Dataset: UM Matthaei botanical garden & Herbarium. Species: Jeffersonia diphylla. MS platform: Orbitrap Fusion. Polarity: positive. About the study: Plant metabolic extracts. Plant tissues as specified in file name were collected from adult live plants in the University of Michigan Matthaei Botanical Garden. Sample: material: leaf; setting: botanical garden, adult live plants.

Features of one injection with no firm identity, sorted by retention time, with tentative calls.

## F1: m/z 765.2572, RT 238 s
strong: 765.257 [C34H46NaO18+ (precursor)], 603.206 [C28H36NaO13+ loss of C6H10O5], 411.198 | weak: 491.024, 211.249, 182.119
Annotation: Tentatively Eleutheroside E, COc1cc(C2OCC3C(c4cc(OC)c(OC5OC(CO)C(O)C(O)C5O)c(OC)c4)OCC23)cc(OC)c1OC1OC(CO)C(O)C(O)C1O or a related isomer (C34H46O18, [M+Na]+). Likely class: Lignan glycosides. (p = 0.64).
Structure candidates for C34H46O18 [M+Na]+, most likely first: Eleutheroside E, COc1cc(C2OCC3C(c4cc(OC)c(OC5OC(CO)C(O)C(O)C5O)c(OC)c4)OCC23)cc(OC)c1OC1OC(CO)C(O)C(O)C1O, p=32%; not listed, p=68%

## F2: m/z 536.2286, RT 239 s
strong: 536.229 [C30H34NO8+ (precursor)], 281.081 [C17H13O4+], 58.066 [C3H8N+] | weak: 491.170 [C28H27O8+ loss of C2H7N], 473.160 [C28H25O7+ loss of C2H9NO], 461.162 [C27H25O7+ loss of C3H9NO], 326.139 [C19H20NO4+], 303.050, 299.062, 295.097, 283.096, 265.085 [C17H13O3+], 263.070, 253.087 [C16H13O3+], 221.060, 207.065, 191.070 [C11H11O3+]
Annotation: Best ion formula, uncertain: C30H34NO8+. (p = 0.76)

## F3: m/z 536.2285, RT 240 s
strong: 536.229 [C30H34NO8+ (precursor)], 281.081 [C17H13O4+], 58.066 [C3H8N+] | weak: 491.169 [C28H27O8+ loss of C2H7N], 473.159 [C28H25O7+ loss of C2H9NO], 461.160 [C27H25O7+ loss of C3H9NO], 326.139 [C19H20NO4+], 299.062, 295.096, 283.096 [C17H15O4+], 265.086 [C17H13O3+], 253.086 [C16H13O3+], 221.060, 191.071 [C11H11O3+]
Annotation: Best ion formula, uncertain: C30H34NO8+. (p = 0.76)

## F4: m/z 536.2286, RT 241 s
strong: 536.229 [C30H34NO8+ (precursor)], 281.081 [C17H13O4+], 58.066 [C3H8N+] | weak: 491.169 [C28H27O8+ loss of C2H7N], 473.161 [C28H25O7+ loss of C2H9NO], 461.161 [C27H25O7+ loss of C3H9NO], 441.134, 326.139 [C19H20NO4+], 299.063, 295.097, 283.096 [C17H15O4+], 282.089, 265.086 [C17H13O3+], 263.071, 253.086 [C16H13O3+], 207.065, 192.079, 191.071 [C11H11O3+], 167.071
Annotation: Best ion formula, uncertain: C30H34NO8+. (p = 0.76)

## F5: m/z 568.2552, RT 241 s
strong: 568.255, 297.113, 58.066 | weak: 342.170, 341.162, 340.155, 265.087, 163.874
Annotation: Candidate ion formulas, none certain: C31H38NO9+ 0.38; C26H43NNaO9S+ 0.14. Fragments with one fitting formula: 58.066 C3H8N+.

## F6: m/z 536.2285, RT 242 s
strong: 536.229 [C30H34NO8+ (precursor)], 281.081 [C17H13O4+], 58.066 [C3H8N+] | weak: 491.170 [C28H27O8+ loss of C2H7N], 473.163, 461.160 [C27H25O7+ loss of C3H9NO], 443.155, 441.138, 421.019, 326.139 [C19H20NO4+], 303.049, 299.062, 295.096, 283.096 [C17H15O4+], 282.090, 265.086 [C17H13O3+], 263.070 [C17H11O3+], 253.087 [C16H13O3+], 235.076, 209.080, 207.066 [C11H11O4+], 202.058, 192.078, 191.070 [C11H11O3+], 167.071 [C9H11O3+], 167.056, 85.029 [C4H5O2+]
Annotation: Best ion formula, uncertain: C30H34NO8+. (p = 0.76)

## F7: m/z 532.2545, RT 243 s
strong: 532.255 [C28H38NO9+ (precursor)], 300.160 [C18H22NO3+] | weak: 491.154, 484.208, 345.705, 313.722, 307.191 [C18H27O4+], 269.117 [C17H17O3+], 257.118 [C16H17O3+], 215.091 [C10H15O5+], 192.102 [C11H14NO2+], 122.889, 107.050 [C7H7O+], 91.075 [C4H11O2+], 71.050 [C4H7O+]
Annotation: C28H38NO9+; most likely C28H37NO9 as [M+H]+. No structure assigned. (p = 0.78)

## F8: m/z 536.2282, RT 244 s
strong: 536.229 [C30H34NO8+ (precursor)], 281.081 [C17H13O4+], 58.066 [C3H8N+] | weak: 491.171 [C28H27O8+ loss of C2H7N], 473.160 [C28H25O7+ loss of C2H9NO], 461.160 [C27H25O7+ loss of C3H9NO], 445.990, 403.151, 352.981, 340.694, 339.149, 326.139 [C19H20NO4+], 299.062, 295.096, 283.097 [C17H15O4+], 282.089, 265.087 [C17H13O3+], 263.071 [C17H11O3+], 253.086 [C16H13O3+], 249.055, 209.081, 207.066, 191.070 [C11H11O3+], 176.951, 167.070 [C9H11O3+], 167.056, 163.916, 136.102
Annotation: Best ion formula, uncertain: C30H34NO8+. (p = 0.76)

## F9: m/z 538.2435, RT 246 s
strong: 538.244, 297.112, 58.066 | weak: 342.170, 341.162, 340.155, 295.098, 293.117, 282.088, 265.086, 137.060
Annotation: Candidate ion formulas, none certain: C30H36NO8+ 0.88. If C30H36NO8+: peaks explained: 342.170 C20H24NO4+, 297.112 C18H17O4+, 295.098 C18H15O4+, 265.086 C17H13O3+, 58.066 C3H8N+.

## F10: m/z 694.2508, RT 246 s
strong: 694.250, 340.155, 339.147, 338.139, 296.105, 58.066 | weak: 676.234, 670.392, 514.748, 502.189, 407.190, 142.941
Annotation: Candidate ion formulas, none certain: C36H40NO13+ 0.27. Fragments with one fitting formula: 58.066 C3H8N+.

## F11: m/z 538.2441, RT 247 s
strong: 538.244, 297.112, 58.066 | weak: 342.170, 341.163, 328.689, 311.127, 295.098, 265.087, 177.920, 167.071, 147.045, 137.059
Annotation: Candidate ion formulas, none certain: C30H36NO8+ 0.73. If C30H36NO8+: assigned ions: 342.170 C20H24NO4+, 297.112 C18H17O4+, 295.098 C18H15O4+, 265.087 C17H13O3+, 167.071 C9H11O3+, 147.045 C9H7O2+, 137.059 C8H9O2+, 58.066 C3H8N+.

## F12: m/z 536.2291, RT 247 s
strong: 536.229 [C30H34NO8+ (precursor)] | weak: 491.170 [C28H27O8+ loss of C2H7N], 473.161 [C28H25O7+ loss of C2H9NO], 461.225, 461.160 [C27H25O7+ loss of C3H9NO], 455.152, 443.149 [C27H23O6+ loss of C3H11NO2], 441.134 [C27H21O6+ loss of C3H13NO2], 429.134, 423.122 [C27H19O5+ loss of C3H15NO3], 415.155 [C26H23O5+ loss of C4H11NO3], 411.123, 326.139 [C19H20NO4+], 325.106 [C19H17O5+], 307.098 [C19H15O4+], 304.053, 303.050 [C15H11O7+], 299.061, 295.097 [C18H15O4+], 283.097 [C17H15O4+], 282.090 [C20H12NO+], 281.081 [C17H13O4+], 265.086 [C17H13O3+], 207.138 [C13H19O2+], 191.070 [C11H11O3+], 167.070 [C9H11O3+], 147.044 [C9H7O2+], 127.039 [C6H7O3+]
Annotation: C30H34NO8+; most likely C30H33NO8 as [M+H]+. No structure assigned. (p = 0.85)

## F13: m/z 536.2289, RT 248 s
strong: 536.229 [C30H34NO8+ (precursor)], 461.160 [C27H25O7+ loss of C3H9NO], 443.149 [C27H23O6+ loss of C3H11NO2], 281.081 [C17H13O4+], 58.066 [C3H8N+] | weak: 491.170 [C28H27O8+ loss of C2H7N], 473.160 [C28H25O7+ loss of C2H9NO], 455.149 [C28H23O6+ loss of C2H11NO2], 441.136 [C27H21O6+ loss of C3H13NO2], 429.132, 423.124 [C27H19O5+ loss of C3H15NO3], 415.156 [C26H23O5+ loss of C4H11NO3], 411.123, 326.139 [C19H20NO4+], 325.107 [C19H17O5+], 307.097 [C19H15O4+], 304.054, 303.049 [C15H11O7+], 299.063, 295.096 [C18H15O4+], 265.086 [C17H13O3+], 263.071 [C17H11O3+], 261.091 [C18H13O2+], 253.086 [C16H13O3+], 207.138 [C13H19O2+], 191.071 [C11H11O3+], 167.070 [C9H11O3+], 147.044 [C9H7O2+]
Annotation: C30H34NO8+; most likely C30H33NO8 as [M+H]+. No structure assigned. (p = 0.85)

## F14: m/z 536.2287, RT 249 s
strong: 536.228 [C30H34NO8+ (precursor)], 281.081 [C17H13O4+], 58.066 [C3H8N+] | weak: 491.170 [C28H27O8+ loss of C2H7N], 473.160 [C28H25O7+ loss of C2H9NO], 461.159 [C27H25O7+ loss of C3H9NO], 326.139 [C19H20NO4+], 283.096 [C17H15O4+], 265.086 [C17H13O3+], 253.086 [C16H13O3+], 221.060, 207.066, 191.070 [C11H11O3+]
Annotation: Best ion formula, uncertain: C30H34NO8+. (p = 0.76)

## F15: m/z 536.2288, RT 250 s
strong: 536.229 [C30H34NO8+ (precursor)], 281.081 [C17H13O4+], 58.066 [C3H8N+] | weak: 491.169 [C28H27O8+ loss of C2H7N], 475.177, 473.161 [C28H25O7+ loss of C2H9NO], 461.161 [C27H25O7+ loss of C3H9NO], 441.137, 326.139 [C19H20NO4+], 299.063, 295.098, 283.098, 282.090, 265.087 [C17H13O3+], 263.070, 253.085 [C16H13O3+], 221.059, 207.066, 191.071 [C11H11O3+]
Annotation: Best ion formula, uncertain: C30H34NO8+. (p = 0.76)

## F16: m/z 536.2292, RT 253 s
strong: 536.229 [C30H34NO8+ (precursor)], 281.081 [C17H13O4+], 58.066 [C3H8N+] | weak: 491.170 [C28H27O8+ loss of C2H7N], 473.158 [C28H25O7+ loss of C2H9NO], 461.161 [C27H25O7+ loss of C3H9NO], 455.152 [C28H23O6+ loss of C2H11NO2], 441.136, 339.148, 338.141, 326.139 [C19H20NO4+], 299.061, 295.098, 283.098 [C17H15O4+], 282.090, 265.086 [C17H13O3+], 263.070 [C17H11O3+], 253.087 [C16H13O3+], 249.055, 235.076, 221.061, 209.081, 191.070 [C11H11O3+], 179.071, 177.054, 167.071 [C9H11O3+], 163.038, 137.060
Annotation: Best ion formula, uncertain: C30H34NO8+. (p = 0.76)

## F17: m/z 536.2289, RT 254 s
strong: 536.228 [C30H34NO8+ (precursor)], 281.081 [C17H13O4+], 58.066 [C3H8N+] | weak: 491.171 [C28H27O8+ loss of C2H7N], 473.159 [C28H25O7+ loss of C2H9NO], 461.159 [C27H25O7+ loss of C3H9NO], 441.133, 326.139 [C19H20NO4+], 283.096, 265.086 [C17H13O3+], 253.086 [C16H13O3+], 221.060, 191.070
Annotation: Best ion formula, uncertain: C30H34NO8+. (p = 0.76)

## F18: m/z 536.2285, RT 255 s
strong: 536.228 [C30H34NO8+ (precursor)], 281.081 [C17H13O4+], 58.066 [C3H8N+] | weak: 491.172 [C28H27O8+ loss of C2H7N], 473.159 [C28H25O7+ loss of C2H9NO], 461.158 [C27H25O7+ loss of C3H9NO], 326.139 [C19H20NO4+], 283.098, 265.087 [C17H13O3+], 253.086 [C16H13O3+], 191.070 [C11H11O3+]
Annotation: Best ion formula, uncertain: C30H34NO8+. (p = 0.76)

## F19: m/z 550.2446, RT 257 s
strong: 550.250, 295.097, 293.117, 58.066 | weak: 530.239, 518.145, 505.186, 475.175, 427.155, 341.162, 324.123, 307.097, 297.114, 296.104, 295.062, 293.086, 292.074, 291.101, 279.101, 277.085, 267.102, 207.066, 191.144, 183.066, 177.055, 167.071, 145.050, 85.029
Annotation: Candidate ion formulas, none certain: C31H36NO8+ 0.49. Fragments with one fitting formula: 85.029 C4H5O2+, 58.066 C3H8N+.
